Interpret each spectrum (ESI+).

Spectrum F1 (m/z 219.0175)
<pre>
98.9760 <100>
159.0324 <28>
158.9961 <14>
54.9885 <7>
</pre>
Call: Likely metal adduct ion. Estimated probability 0.66. RT 1065 s.

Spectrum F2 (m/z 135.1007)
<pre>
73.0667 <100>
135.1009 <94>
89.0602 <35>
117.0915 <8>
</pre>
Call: Mass differences fit C2H6O to 89.0602. Small ions: 117.0915 C6H13O2+, 89.0602 C4H9O2+. Formula: undetermined. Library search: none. RT 1080 s.

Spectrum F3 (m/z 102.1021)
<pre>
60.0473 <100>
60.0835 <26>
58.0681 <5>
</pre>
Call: Tentative composition C4H12N3+. The call may need more than this one scan. Much of the strong signal is not assigned to this ion. RT 1069 s.

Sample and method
Organism listed for the study: Homo sapiens
Dataset: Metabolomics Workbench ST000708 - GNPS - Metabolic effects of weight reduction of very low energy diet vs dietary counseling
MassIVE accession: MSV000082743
